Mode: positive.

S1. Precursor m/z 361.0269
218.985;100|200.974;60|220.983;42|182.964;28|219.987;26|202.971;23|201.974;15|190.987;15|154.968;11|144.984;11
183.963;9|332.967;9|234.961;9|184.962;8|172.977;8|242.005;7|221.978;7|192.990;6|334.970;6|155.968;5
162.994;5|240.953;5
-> Reads as inorganic or metal-containing ion. (p = 0.80). Retention 0.2 min.

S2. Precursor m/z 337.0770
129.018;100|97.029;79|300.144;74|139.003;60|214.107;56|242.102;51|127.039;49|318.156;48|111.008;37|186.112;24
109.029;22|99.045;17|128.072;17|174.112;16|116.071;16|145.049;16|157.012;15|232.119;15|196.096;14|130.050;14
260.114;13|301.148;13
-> Best ion formula, uncertain: C12H17O11+. Retention 0.3 min.

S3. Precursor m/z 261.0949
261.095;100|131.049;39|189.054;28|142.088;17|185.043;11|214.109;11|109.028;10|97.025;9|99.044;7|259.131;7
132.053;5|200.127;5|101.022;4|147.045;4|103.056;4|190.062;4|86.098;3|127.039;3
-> The ion at 131.049 would be the monomer if this is a proton-bound dimer. Fragments with one fitting formula: 99.044 C5H7O2+. Retention 0.3 min.

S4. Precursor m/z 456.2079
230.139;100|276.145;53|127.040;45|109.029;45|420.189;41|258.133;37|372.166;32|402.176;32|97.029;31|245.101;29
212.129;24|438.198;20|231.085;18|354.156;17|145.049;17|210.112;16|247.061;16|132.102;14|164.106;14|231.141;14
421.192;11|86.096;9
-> Mass differences fit H2O to 438.198, 3 H2O to 402.176, C6H12O6 to 276.145, C12H20O10 to 132.102. Fragments with one fitting formula: 132.102 C6H14NO2+, 127.040 C6H7O3+, 109.029 C6H5O2+, 97.029 C5H5O2+, 86.096 C5H12N+. Retention 0.4 min.

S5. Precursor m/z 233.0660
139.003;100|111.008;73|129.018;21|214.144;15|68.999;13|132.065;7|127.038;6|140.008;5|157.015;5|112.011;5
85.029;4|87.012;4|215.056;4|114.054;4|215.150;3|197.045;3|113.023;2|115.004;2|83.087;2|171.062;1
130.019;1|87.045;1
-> Best ion formula, uncertain: C9H13O7+. (p = 0.78). Retention 0.5 min.
Possible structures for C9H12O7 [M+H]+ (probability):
  2-hydroxy-2-(2-oxo-2-prop-2-enoxyethyl)butanedioic acid, C=CCOC(=O)CC(O)(CC(=O)O)C(=O)O, p=0.10
  8-hydroxy-6,10-dioxo-1,5-dioxecane-8-carboxylic acid, O=C1CC(O)(C(=O)O)CC(=O)OCCCO1, p=0.05
  none of these, p=0.85
Annotated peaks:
  129.018 C5H5O4+
  127.038 C6H7O3+
  111.008 C5H3O3+
  85.029 C4H5O2+

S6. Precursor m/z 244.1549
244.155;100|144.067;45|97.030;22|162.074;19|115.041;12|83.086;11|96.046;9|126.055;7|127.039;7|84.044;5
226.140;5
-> Best ion formula, uncertain: C12H22NO4+. (p = 0.84). Retention 0.5 min.
Annotated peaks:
  244.155 C12H22NO4+ precursor
  144.067 C6H10NO3+
  127.039 C6H7O3+
  126.055 C6H8NO2+
  84.044 C4H6NO+
  83.086 C6H11+

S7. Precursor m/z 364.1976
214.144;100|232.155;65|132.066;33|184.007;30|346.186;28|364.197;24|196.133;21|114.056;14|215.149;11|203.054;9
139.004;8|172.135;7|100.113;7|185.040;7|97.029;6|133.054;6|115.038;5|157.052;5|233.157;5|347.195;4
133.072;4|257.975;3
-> Best ion formula, uncertain: C16H30NO8+. (p = 0.76). Retention 0.7 min.
Annotated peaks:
  364.197 C16H30NO8+ precursor
  346.186 C16H28NO7+
  232.155 C11H22NO4+
  214.144 C11H20NO3+
  196.133 C11H18NO2+
  132.066 C5H10NO3+
  114.056 C5H8NO2+
  100.113 C6H14N+
  97.029 C5H5O2+

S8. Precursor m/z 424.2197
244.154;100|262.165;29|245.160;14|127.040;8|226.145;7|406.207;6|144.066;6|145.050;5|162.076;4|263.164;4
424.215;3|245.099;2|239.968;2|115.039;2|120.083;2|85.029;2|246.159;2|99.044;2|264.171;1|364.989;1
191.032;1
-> Best ion formula, uncertain: C18H34NO10+. (p = 0.65). Retention 0.7 min.
Annotated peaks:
  424.215 C18H34NO10+ precursor
  406.207 C18H32NO9+
  262.165 C12H24NO5+
  244.154 C12H22NO4+
  226.145 C12H20NO3+
  162.076 C6H12NO4+
  145.050 C6H9O4+
  144.066 C6H10NO3+
  127.040 C6H7O3+

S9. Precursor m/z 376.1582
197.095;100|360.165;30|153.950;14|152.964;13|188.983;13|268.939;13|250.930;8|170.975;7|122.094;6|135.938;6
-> Ion formula C12H30N3O6S2+; adduct and structure open. Another ion of the same compound would help confirm this. Retention 0.8 min.

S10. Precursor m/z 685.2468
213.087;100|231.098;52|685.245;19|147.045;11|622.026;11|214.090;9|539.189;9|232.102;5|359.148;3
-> Tentative formulas, best first: C31H45N2O11S2+ 0.15. Retention 1.9 min.

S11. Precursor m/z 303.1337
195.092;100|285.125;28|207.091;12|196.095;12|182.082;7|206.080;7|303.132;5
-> Tentatively Aspergillspin B, OCC(O)C(O)CC(O)c1nccc2c1[nH]c1ccccc12 (C16H18N2O4, [M+H]+). (p = 0.62). Retention 2.7 min.
Possible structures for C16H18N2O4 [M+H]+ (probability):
  Aspergillspin B, OCC(O)C(O)CC(O)c1nccc2c1[nH]c1ccccc12, p=0.62
  none of these, p=0.38
Annotated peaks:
  303.132 C16H19N2O4+ precursor
  285.125 C16H17N2O3+
  195.092 C13H11N2+
  182.082 C9H12NO3+

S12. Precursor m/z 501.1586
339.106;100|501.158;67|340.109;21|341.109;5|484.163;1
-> Best ion formula, uncertain: C20H30NaO13+. (p = 0.90). Retention 2.8 min.
Possible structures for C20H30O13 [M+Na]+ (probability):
  COC(=O)CC1C(C(=O)OC)=COC(OC2OC(CO)C(O)C(O)C2O)C1C(C)OC(C)=O, p=0.33
  none of these, p=0.67
Annotated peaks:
  501.158 C20H30NaO13+ precursor
  339.106 C14H20NaO8+

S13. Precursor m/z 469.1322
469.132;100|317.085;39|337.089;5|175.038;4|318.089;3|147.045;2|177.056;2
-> [M+Na]+ of C19H26O12; probably Gaultherin, COC(=O)c1ccccc1OC1OC(COC2OCC(O)C(O)C2O)C(O)C(O)C1O or a near isomer. Likely class: Organooxygen compounds. (p = 0.89). Retention 3.2 min.
Possible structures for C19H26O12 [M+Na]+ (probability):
  Gaultherin, COC(=O)c1ccccc1OC1OC(COC2OCC(O)C(O)C2O)C(O)C(O)C1O, p=0.40
  none of these, p=0.60
Annotated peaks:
  469.132 C19H26NaO12+ precursor
  337.089 C14H18NaO8+
  317.085 C11H18NaO9+
  147.045 C9H7O2+

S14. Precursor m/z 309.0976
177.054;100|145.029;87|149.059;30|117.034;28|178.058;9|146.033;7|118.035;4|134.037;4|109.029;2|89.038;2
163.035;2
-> Likely formula C15H16O7 ([M+H]+, ion C15H17O7+). (p = 0.89). Retention 3.4 min.
Annotated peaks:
  177.054 C10H9O3+
  149.059 C9H9O2+
  145.029 C9H5O2+
  117.034 C8H5O+

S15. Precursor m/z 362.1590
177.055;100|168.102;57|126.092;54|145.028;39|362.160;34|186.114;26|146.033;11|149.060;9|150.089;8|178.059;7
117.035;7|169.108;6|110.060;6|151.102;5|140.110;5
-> Fragments with one fitting formula: 126.092 C7H12NO+, 110.060 C6H8NO+. Retention 3.5 min.

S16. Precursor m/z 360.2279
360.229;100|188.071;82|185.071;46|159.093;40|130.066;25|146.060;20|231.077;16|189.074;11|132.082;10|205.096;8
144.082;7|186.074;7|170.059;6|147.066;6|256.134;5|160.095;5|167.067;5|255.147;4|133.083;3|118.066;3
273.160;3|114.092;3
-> Fragments with one fitting formula: 159.093 C10H11N2+, 132.082 C9H10N+, 130.066 C9H8N+. Possible markers: 159.093 (tryptophan immonium), 130.066 (indole methylene). Tentative formulas, best first: C20H30N3O3+ 0.12. Retention 3.8 min.

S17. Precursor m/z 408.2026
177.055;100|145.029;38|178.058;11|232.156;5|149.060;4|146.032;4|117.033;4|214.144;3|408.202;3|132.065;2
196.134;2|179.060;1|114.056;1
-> Best ion formula, uncertain: C21H30NO7+. (p = 0.76). Retention 4.0 min.
Annotated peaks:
  408.202 C21H30NO7+ precursor
  232.156 C11H22NO4+
  177.055 C10H9O3+
  149.060 C9H9O2+
  145.029 C9H5O2+

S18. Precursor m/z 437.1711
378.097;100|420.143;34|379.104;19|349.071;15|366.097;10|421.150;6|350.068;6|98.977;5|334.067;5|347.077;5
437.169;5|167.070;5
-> Mass differences fit C3H9N to 378.097. Tentative formulas, best first: C16H29N4O8S+ 0.55. Assuming C16H29N4O8S+: fragments: 420.143 C16H26N3O8S+, 378.097 C13H20N3O8S+, 366.097 C12H20N3O8S+, 350.068 C11H16N3O8S+, 349.071 C12H17N2O8S+, 167.070 C9H11O3+. Retention 4.2 min.

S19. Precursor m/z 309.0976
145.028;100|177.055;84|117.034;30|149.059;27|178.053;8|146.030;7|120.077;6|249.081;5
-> Likely formula C15H16O7 ([M+H]+, ion C15H17O7+). Likely class: Cinnamic acids and derivatives. (p = 0.89). Retention 4.3 min.
Annotated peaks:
  177.055 C10H9O3+
  149.059 C9H9O2+
  145.028 C9H5O2+
  117.034 C8H5O+

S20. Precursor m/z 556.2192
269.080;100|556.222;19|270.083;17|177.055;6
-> Best ion formula, uncertain: C29H34NO10+. Retention 4.3 min.

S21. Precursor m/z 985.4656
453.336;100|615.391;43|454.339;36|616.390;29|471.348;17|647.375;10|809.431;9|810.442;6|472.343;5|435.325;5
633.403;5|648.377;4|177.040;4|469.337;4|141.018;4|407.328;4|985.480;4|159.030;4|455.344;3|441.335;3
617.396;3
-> Ion formula C48H73O21+; adduct and structure open. Retention 4.9 min.

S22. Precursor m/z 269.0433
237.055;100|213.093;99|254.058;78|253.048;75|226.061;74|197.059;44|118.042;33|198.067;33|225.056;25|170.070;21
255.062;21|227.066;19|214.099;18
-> Best ion formula, uncertain: C13H10NaO5+. Another ion of the same compound would help confirm this. Retention 5.2 min.

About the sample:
Source given for the study: food metagenome
Instrument: maXis
Preparation in this study: Standard ethanol extraction of food; C18 reversed-phase UHPLC, Bruker maXis Impact QTOF, positive polarity LC-MS/MS.
Extract: ethanol
Material: Tamarind_candy
Method: C18 UHPLC, positive mode, maXis Impact
Study: GFOP - Food - plate26 fruit/veg mixed
Keywords: GFOP, food, fruit, mixed foods
Accession: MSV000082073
